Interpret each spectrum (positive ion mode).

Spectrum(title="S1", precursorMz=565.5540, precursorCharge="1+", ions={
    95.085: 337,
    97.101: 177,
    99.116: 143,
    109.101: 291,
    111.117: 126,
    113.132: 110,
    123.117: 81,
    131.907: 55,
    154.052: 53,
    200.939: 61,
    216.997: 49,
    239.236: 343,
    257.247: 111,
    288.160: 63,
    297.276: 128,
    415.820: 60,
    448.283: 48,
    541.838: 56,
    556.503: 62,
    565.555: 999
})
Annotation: Tentative formulas, best first: C37H73O3+, score 0.81. Top candidate: [M+H]+ of C37H72O3. Assuming C37H73O3+: fragment formulas: 257.247 C16H33O2+, 239.236 C16H31O+, 123.117 C9H15+, 113.132 C8H17+, 111.117 C8H15+, 109.101 C8H13+, 99.116 C7H15+, 97.101 C7H13+, 95.085 C7H11+. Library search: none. tR 73.1 min.

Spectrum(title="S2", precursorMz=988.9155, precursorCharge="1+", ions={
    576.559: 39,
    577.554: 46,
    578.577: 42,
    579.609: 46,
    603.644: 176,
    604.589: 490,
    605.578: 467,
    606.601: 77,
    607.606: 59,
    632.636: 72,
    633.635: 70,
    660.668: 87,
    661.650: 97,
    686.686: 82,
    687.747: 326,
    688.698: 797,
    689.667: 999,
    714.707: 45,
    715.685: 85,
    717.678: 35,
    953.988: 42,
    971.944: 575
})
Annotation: Best ion formula, uncertain: C63H120NO6+. What was isolated is the M+2 isotope of that ion. Estimated probability 0.68. tR 73.2 min.

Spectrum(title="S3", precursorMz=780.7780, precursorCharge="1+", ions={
    95.085: (102, "C7H11+"),
    109.101: (125, "C8H13+"),
    111.116: (115, "C8H15+"),
    123.117: (109, "C9H15+"),
    184.074: 119,
    285.278: (245, "C18H37O2+"),
    311.294: (212, "C20H39O2+"),
    313.310: (280, "C20H41O2+"),
    339.325: (682, "C22H43O2+"),
    341.340: (172, "C22H45O2+"),
    353.341: (225, "C23H45O2+"),
    367.357: (948, "C24H47O2+"),
    369.373: (251, "C24H49O2+"),
    381.375: 195,
    395.388: (820, "C26H51O2+"),
    397.403: (204, "C26H53O2+"),
    423.419: (999, "C28H55O2+"),
    437.435: (149, "C29H57O2+"),
    451.451: (905, "C30H59O2+"),
    465.466: (181, "C31H61O2+"),
    479.482: (697, "C32H63O2+"),
    507.514: (139, "C34H67O2+")
})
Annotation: Best ion formula, uncertain: C50H102NO4+. tR 73.2 min.

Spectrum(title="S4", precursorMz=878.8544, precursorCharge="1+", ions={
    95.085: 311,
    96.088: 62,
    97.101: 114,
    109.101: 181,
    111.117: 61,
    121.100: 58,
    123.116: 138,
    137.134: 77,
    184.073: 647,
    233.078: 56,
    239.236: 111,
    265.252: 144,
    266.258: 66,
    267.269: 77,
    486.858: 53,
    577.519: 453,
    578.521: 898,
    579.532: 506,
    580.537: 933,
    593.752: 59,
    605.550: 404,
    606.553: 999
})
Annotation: Small ions: 123.116 C9H15+, 111.117 C8H15+, 109.101 C8H13+, 97.101 C7H13+, 95.085 C7H11+. No formula scored well. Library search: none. tR 73.3 min.

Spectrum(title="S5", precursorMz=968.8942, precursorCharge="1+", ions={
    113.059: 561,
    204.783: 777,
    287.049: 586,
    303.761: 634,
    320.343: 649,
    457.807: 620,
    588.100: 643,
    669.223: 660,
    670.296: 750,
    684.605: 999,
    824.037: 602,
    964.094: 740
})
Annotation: Best ion formula, uncertain: C63H118NO5+. A better scan would help confirm this. tR 73.3 min.

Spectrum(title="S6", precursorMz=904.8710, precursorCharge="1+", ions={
    95.085: (105, "C7H11+"),
    97.101: (68, "C7H13+"),
    109.101: (84, "C8H13+"),
    111.117: (56, "C8H15+"),
    121.101: (70, "C9H13+"),
    123.116: 34,
    135.117: (48, "C10H15+"),
    137.133: 35,
    149.132: 38,
    184.073: (277, "C9H12O4+•"),
    247.243: (49, "C18H31+"),
    265.252: (154, "C18H33O+"),
    267.268: 17,
    293.283: 26,
    339.289: 34,
    577.519: (191, "C37H69O4+"),
    603.534: 459,
    604.542: 38,
    605.550: (999, "C39H73O4+"),
    607.565: 28,
    631.565: 170,
    633.581: 20
})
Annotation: Best ion formula, uncertain: C58H114NO5+. tR 73.3 min.

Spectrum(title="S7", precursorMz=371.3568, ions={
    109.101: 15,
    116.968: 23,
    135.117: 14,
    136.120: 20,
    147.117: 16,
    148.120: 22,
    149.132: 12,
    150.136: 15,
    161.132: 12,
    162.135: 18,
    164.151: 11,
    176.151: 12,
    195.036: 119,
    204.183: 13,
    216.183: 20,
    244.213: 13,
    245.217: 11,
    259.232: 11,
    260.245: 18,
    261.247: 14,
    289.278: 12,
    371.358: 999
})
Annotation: Small ions: 161.132 C12H17+, 149.132 C11H17+, 147.117 C11H15+, 135.117 C10H15+, 109.101 C8H13+. No formula scored well. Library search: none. tR 73.4 min.

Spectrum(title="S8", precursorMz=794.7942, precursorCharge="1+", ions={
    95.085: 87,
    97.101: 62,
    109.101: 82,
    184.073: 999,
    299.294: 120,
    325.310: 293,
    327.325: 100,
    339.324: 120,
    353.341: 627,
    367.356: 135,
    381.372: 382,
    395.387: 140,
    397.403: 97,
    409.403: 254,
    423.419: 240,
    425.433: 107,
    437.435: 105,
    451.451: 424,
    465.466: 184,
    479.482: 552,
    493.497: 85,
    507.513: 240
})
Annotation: Small ions: 109.101 C8H13+, 97.101 C7H13+, 95.085 C7H11+. No formula scored well. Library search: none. tR 73.5 min.

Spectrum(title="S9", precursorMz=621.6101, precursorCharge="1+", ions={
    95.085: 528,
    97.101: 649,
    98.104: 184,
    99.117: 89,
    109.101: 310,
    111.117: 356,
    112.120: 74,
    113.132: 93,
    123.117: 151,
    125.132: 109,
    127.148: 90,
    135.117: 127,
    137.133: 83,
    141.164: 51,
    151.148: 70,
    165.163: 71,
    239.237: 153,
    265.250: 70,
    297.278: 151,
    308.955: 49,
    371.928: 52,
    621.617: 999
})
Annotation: Small ions: 165.163 C12H21+, 151.148 C11H19+, 141.164 C10H21+, 137.133 C10H17+, 135.117 C10H15+, 127.148 C9H19+, 125.132 C9H17+, 123.117 C9H15+, 113.132 C8H17+, 111.117 C8H15+, 109.101 C8H13+, 99.117 C7H15+, 97.101 C7H13+, 95.085 C7H11+. No formula scored well. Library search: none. tR 73.7 min.

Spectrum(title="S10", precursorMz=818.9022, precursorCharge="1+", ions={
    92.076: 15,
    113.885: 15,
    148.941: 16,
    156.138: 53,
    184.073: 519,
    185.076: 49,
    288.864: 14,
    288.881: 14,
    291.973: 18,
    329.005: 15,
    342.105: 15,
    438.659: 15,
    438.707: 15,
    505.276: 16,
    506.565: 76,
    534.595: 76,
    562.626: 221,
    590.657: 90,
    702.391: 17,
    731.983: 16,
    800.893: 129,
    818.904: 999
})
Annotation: Precursor loses H2O to 800.893. Small ions: 156.138 C9H18NO+. No formula scored well. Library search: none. tR 73.7 min.

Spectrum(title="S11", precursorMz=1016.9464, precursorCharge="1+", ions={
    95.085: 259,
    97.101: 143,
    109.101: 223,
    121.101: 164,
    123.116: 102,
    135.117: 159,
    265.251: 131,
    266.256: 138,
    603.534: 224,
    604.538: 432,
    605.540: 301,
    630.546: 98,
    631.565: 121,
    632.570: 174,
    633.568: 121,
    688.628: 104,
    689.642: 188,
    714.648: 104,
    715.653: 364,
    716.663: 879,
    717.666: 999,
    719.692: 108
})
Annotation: Best ion formula, uncertain: C65H124NO6+. What was isolated is the M+2 isotope of that ion. tR 73.7 min.

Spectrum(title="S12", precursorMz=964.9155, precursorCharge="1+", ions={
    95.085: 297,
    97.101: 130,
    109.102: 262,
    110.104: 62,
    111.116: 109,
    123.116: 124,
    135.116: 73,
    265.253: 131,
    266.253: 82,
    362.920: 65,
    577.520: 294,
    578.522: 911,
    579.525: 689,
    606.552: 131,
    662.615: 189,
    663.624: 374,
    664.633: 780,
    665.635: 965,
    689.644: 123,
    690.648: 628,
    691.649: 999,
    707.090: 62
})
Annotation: Best ion formula, uncertain: C61H120NO6+. What was isolated is the M+2 isotope of that ion. tR 73.8 min.

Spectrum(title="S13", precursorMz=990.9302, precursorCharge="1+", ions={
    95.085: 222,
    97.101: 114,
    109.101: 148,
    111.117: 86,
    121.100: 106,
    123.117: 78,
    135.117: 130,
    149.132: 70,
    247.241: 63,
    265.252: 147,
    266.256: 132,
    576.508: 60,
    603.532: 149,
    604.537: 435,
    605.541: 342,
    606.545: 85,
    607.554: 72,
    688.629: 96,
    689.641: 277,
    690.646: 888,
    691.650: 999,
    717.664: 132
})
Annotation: Small ions: 149.132 C11H17+, 135.117 C10H15+, 123.117 C9H15+, 121.100 C9H13+, 111.117 C8H15+, 109.101 C8H13+, 97.101 C7H13+, 95.085 C7H11+. No formula scored well. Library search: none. tR 73.8 min.

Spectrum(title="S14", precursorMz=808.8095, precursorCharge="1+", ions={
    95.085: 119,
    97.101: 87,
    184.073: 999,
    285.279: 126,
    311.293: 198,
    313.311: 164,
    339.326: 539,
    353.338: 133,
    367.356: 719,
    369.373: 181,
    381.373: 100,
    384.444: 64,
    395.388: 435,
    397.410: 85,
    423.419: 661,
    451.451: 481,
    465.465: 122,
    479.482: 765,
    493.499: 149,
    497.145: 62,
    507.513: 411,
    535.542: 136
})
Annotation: Small ions: 97.101 C7H13+, 95.085 C7H11+. No formula scored well. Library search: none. tR 73.8 min.

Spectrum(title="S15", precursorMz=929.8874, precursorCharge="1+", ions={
    95.085: (339, "C7H11+"),
    97.101: (772, "C7H13+"),
    109.101: (249, "C8H13+"),
    111.117: (501, "C8H15+"),
    121.101: (193, "C9H13+"),
    123.117: (144, "C9H15+"),
    125.132: (164, "C9H17+"),
    135.117: (192, "C10H15+"),
    137.132: (88, "C10H17+"),
    139.112: (115, "C9H15O+"),
    149.132: (206, "C11H17+"),
    153.127: (107, "C10H17O+"),
    163.148: (154, "C12H19+"),
    167.143: (124, "C11H19O+"),
    177.164: (126, "C13H21+"),
    191.180: (94, "C14H23+"),
    247.242: (221, "C18H31+"),
    257.247: (999, "C16H33O2+"),
    265.252: (253, "C18H33O+"),
    577.518: (185, "C37H69O4+"),
    647.637: 121,
    673.651: (122, "C45H85O3+")
})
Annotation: Ion C61H117O5+, likely [M+H]+ of C61H116O5; structure open. Estimated probability 0.81. tR 74.1 min.

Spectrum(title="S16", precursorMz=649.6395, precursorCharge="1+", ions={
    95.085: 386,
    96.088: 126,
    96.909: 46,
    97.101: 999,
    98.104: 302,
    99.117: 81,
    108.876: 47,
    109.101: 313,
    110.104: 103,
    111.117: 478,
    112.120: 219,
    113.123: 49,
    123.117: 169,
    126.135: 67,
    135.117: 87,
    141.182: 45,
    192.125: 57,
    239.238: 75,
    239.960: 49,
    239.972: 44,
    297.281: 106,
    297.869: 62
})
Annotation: Small ions: 135.117 C10H15+, 123.117 C9H15+, 111.117 C8H15+, 109.101 C8H13+, 99.117 C7H15+, 97.101 C7H13+, 95.085 C7H11+. Tentative formulas, best first: C45H81N2+, score 0.17. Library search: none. tR 74.1 min.

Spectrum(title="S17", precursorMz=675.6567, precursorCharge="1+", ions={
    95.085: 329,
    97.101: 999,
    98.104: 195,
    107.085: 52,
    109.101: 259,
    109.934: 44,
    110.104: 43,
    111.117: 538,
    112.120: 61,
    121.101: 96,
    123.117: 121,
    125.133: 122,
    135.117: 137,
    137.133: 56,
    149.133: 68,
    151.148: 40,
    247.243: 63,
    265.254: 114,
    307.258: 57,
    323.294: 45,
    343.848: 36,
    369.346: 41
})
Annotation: Small ions: 149.133 C11H17+, 137.133 C10H17+, 135.117 C10H15+, 125.133 C9H17+, 123.117 C9H15+, 121.101 C9H13+, 111.117 C8H15+, 109.101 C8H13+, 107.085 C8H11+, 97.101 C7H13+, 95.085 C7H11+. No formula scored well. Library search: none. tR 74.2 min.

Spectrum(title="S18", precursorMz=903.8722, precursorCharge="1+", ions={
    95.085: (116, "C7H11+"),
    97.101: (216, "C7H13+"),
    97.937: 36,
    100.026: 38,
    109.101: (81, "C8H13+"),
    111.117: (138, "C8H15+"),
    184.073: 98,
    215.201: (54, "C13H27O2+"),
    257.247: (999, "C16H33O2+"),
    285.277: 128,
    297.750: 38,
    320.900: 44,
    376.858: 43,
    479.538: 37,
    514.152: 38,
    551.491: 43,
    551.988: 44,
    590.353: 44,
    603.533: 127,
    604.540: (269, "C39H72O4+•"),
    647.635: (98, "C43H83O3+"),
    762.512: 39
})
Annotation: Best ion formula, uncertain: C59H115O5+. tR 74.2 min.

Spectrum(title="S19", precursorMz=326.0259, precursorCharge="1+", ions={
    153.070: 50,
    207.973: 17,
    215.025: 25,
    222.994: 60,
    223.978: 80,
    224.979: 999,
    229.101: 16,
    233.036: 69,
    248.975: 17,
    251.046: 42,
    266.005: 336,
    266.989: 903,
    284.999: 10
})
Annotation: Precursor loses C2H4O2 to 266.005. Tentative formulas, best first: C12H12N3O4S2+, score 0.75. Top candidate: [M+H]+ of C12H11N3O4S2. Assuming C12H12N3O4S2+: assigned ions: 266.989 C10H7N2O3S2+, 266.005 C10H8N3O2S2+, 224.979 C8H5N2O2S2+, 223.978 C4H6N3O4S2+. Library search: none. tR 74.6 min.

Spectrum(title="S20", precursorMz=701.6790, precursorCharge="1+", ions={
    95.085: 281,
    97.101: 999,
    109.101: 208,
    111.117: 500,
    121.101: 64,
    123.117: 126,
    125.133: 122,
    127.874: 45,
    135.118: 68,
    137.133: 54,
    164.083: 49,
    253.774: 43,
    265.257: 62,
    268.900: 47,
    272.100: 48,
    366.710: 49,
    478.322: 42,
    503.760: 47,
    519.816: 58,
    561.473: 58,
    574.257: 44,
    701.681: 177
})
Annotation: Tentative formulas, best first: C47H89O3+, score 0.83. Top candidate: [M+H]+ of C47H88O3. Assuming C47H89O3+: fragments: 137.133 C10H17+, 125.133 C9H17+, 123.117 C9H15+, 121.101 C9H13+, 111.117 C8H15+, 109.101 C8H13+, 97.101 C7H13+, 95.085 C7H11+. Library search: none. tR 74.7 min.

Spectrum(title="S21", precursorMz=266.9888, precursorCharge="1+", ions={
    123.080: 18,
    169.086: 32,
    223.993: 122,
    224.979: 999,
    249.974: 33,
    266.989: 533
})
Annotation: Likely inorganic or metal-containing ion. Estimated probability 0.80. tR 74.9 min.

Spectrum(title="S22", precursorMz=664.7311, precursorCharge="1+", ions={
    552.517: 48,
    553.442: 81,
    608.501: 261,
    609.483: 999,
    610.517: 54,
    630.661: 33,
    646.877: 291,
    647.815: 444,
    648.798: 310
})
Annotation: Likely inorganic or metal-containing ion. Estimated probability 0.65. tR 75.2 min.

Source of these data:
Species: Homo sapiens
Mass spectrometer: LTQ Orbitrap Velos
Method: lipidomics, positive mode
Material: Calu-3 2B4 cells
Treatment: MERS-CoV expressing RFP infection
Time: 3 hours
Data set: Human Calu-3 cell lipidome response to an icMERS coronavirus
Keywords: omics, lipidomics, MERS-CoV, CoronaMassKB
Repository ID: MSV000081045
